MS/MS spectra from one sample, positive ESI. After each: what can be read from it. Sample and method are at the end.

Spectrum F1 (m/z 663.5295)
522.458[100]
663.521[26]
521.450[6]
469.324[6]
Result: Ion formula probably C39H71N2O6+. This ion alone may not settle the call. It comes off at 5.6 min.

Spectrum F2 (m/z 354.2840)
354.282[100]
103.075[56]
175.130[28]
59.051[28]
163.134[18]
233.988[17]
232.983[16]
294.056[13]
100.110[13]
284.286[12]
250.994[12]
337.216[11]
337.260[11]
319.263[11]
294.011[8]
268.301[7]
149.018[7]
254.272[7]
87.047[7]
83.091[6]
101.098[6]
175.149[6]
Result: Losses from the precursor: NH3 to 337.260. By mass alone: 163.134 C8H19O3+. It comes off at 5.3 min.

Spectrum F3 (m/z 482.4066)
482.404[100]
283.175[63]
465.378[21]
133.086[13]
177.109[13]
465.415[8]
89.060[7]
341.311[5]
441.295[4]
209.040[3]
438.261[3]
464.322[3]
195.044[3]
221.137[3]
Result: Likely formula C25H52O7 ([M+NH4]+, ion C25H56NO7+). Class: Organooxygen compounds. Estimated probability 0.90. It comes off at 3.7 min.
Fragment ions: 283.175 C12H27O7+; 465.378 C25H53O7+; 482.404 precursor
Chance of each structure for C25H52O7 [M+NH4]+: CCCCCCCCCCCCCOCCOCCOCCOCCOCCOCCO, p=19%; CCCCCCCCCCCC(C)OCCOCCOCCOCCOCCOCCO (in silico), p=10%; not listed, p=71%

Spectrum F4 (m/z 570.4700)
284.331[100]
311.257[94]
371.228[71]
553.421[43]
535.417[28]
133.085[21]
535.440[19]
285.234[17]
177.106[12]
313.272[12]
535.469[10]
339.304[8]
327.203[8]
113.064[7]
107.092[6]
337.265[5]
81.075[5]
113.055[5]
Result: Ion formula probably C33H64NO6+. Estimated probability 0.55. It comes off at 4.9 min.
Fragment ions: 284.331 C19H42N+; 311.257 C19H35O3+; 313.272 C19H37O3+

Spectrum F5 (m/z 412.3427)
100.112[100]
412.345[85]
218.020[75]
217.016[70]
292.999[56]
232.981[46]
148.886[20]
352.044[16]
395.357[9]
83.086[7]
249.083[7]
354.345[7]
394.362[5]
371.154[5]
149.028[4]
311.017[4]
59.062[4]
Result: By mass alone: 100.112 C6H14N+, 83.086 C6H11+. It comes off at 3.6 min.

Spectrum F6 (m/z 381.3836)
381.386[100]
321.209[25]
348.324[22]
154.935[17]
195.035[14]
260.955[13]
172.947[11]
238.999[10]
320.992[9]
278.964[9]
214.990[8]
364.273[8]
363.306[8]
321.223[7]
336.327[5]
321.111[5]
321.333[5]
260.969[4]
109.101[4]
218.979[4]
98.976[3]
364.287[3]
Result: Losses from the precursor: C2H7N to 336.327. By mass alone: 109.101 C8H13+. It comes off at 3.9 min.

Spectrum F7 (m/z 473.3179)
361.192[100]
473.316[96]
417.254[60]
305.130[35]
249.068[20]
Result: Ion formula probably C29H46O3P+. Class: Benzene and substituted derivatives. Estimated probability 0.72. It comes off at 4.7 min.
Fragment ions: 249.068 C13H14O3P+; 305.130 C17H22O3P+; 361.192 C21H30O3P+; 417.254 C25H38O3P+; 473.316 precursor
Chance of each structure for C29H45O3P [M+H]+: CC(C)(C)c1ccc(OP(C)(=O)Oc2ccc(C(C)(C)C)cc2C(C)(C)C)c(C(C)(C)C)c1, p=30%; bis(2,4-ditert-butylphenyl) methyl phosphite, COP(Oc1ccc(C(C)(C)C)cc1C(C)(C)C)Oc1ccc(C(C)(C)C)cc1C(C)(C)C, p=11%; Cc1cc(C(C)(C)C)c(OP(O)Oc2ccc(C(C)(C)C)cc2C(C)(C)C)c(C(C)(C)C)c1, p=4%; Cc1cc(C(C)(C)C)cc(C(C)(C)C)c1OP(O)Oc1ccc(C(C)(C)C)cc1C(C)(C)C, p=3%; not listed, p=52%

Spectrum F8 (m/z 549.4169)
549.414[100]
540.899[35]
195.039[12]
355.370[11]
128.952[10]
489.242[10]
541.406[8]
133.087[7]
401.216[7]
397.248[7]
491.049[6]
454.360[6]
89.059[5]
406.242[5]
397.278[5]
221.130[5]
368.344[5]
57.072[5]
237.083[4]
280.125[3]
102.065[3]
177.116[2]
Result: By mass alone: 133.087 C6H13O3+, 102.065 C3H8N3O+, 89.059 C4H9O2+. It comes off at 3.8 min.

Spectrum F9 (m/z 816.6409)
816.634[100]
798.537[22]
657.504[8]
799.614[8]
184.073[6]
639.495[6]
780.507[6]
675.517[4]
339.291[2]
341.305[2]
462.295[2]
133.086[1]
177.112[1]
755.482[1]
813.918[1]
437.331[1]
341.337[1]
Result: Losses from the precursor: NH3 to 799.614. By mass alone: 133.086 C6H13O3+. It comes off at 4.1 min.

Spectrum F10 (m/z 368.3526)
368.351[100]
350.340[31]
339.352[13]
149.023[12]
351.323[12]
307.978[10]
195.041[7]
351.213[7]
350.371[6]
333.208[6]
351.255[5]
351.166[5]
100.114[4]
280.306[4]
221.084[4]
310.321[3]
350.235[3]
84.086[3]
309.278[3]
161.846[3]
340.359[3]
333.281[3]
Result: Ion formula probably C23H46NO2+. It comes off at 4.5 min.

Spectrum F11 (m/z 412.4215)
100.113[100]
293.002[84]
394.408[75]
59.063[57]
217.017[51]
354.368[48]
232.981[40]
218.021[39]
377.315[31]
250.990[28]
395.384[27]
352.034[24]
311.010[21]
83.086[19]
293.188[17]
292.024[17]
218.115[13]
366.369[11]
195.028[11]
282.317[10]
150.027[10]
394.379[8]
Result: By mass alone: 100.113 C6H14N+, 83.086 C6H11+. It comes off at 5.2 min.

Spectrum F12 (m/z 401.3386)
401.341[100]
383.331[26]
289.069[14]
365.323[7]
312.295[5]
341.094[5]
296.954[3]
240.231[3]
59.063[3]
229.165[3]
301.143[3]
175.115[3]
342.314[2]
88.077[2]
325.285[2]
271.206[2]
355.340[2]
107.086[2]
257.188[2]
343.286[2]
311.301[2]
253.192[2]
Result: Composition C27H45O2+; not identified further. It comes off at 4.3 min.

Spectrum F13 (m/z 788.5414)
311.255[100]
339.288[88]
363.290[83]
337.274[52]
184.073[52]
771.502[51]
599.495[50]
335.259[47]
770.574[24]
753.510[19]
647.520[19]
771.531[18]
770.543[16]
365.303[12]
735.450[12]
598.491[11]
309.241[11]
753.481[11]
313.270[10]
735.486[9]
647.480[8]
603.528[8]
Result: Composition C42H79NO10P+; not identified further. Class: Glycerophospholipids. Estimated probability 0.92. It comes off at 5.0 min.
Fragment ions: 184.073 C5H15NO4P+; 309.241 C19H33O3+; 335.259 C21H35O3+; 337.274 C21H37O3+; 339.288 C21H39O3+; 363.290 C23H39O3+; 365.303 C23H41O3+; 647.480 C39H68O5P+; 753.510 C42H74O9P+

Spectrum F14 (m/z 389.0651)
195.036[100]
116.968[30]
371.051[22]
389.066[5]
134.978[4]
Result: The ion at 195.036 would be the monomer if this is a proton-bound dimer. Formula candidates: C18H12F3N4OS+ (score 0.59, explains 81%). If right, neutral C18H11F3N4OS, [M+H]+. It comes off at 4.6 min.

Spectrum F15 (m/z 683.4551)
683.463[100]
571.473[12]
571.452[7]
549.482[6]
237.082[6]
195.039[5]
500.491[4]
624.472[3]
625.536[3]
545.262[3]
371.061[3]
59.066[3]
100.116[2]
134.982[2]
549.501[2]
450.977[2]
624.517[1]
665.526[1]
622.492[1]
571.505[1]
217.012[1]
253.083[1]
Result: Tentatively the lipid PA 33:1 (C36H69O8P, [M+Na]+). This ion alone may not settle the call. Estimated probability 0.52. It comes off at 5.5 min.
Fragment ions: 134.982 CH5NaO4P+; 195.039 C4H13NaO5P+; 571.473 C35H64NaO4+; 683.463 precursor

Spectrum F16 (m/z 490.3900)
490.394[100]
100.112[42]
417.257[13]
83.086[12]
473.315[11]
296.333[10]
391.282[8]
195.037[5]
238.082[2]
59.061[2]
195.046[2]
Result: By mass alone: 100.112 C6H14N+, 83.086 C6H11+. It comes off at 5.2 min.

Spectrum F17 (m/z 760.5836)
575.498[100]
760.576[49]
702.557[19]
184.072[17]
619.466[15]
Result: Ion formula probably C42H83NO8P+. It comes off at 5.4 min.

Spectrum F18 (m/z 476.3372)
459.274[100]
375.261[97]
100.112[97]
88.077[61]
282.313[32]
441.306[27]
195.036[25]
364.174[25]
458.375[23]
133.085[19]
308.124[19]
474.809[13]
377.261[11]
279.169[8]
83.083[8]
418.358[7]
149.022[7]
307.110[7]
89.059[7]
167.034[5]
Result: By mass alone: 100.112 C6H14N+, 89.059 C4H9O2+. It comes off at 3.7 min.

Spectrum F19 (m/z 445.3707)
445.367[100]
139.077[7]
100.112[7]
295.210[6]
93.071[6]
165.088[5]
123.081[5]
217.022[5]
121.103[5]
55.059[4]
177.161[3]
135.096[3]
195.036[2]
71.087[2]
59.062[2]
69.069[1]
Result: By mass alone: 100.112 C6H14N+, 69.069 C5H9+. It comes off at 5.2 min.

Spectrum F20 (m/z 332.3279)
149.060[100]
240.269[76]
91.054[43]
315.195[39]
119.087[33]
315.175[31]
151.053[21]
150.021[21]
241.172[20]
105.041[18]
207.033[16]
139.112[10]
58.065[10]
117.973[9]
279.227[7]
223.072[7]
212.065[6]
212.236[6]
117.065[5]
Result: By mass alone: 91.054 C7H7+, 58.065 C3H8N+. It comes off at 4.8 min.

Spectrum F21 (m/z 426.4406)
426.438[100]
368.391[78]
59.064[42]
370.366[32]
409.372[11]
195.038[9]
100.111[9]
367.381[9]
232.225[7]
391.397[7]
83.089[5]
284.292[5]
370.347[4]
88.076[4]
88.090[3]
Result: By mass alone: 100.111 C6H14N+, 88.076 C4H10NO+. It comes off at 5.4 min.

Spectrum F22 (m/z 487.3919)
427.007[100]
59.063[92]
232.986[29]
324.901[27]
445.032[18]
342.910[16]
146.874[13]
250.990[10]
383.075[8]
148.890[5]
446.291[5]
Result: Ion formula probably C27H55N2O3S+. This ion alone may not settle the call. It comes off at 5.6 min.

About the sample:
Species: Homo sapiens
Method: positive mode QTOF
Strain: Huh-7
Material: cultured liver cells
Data set: Metabolomics Workbench ST000665 - GNPS - Nonalcoholic fatty liver disease (NAFLD) Studies
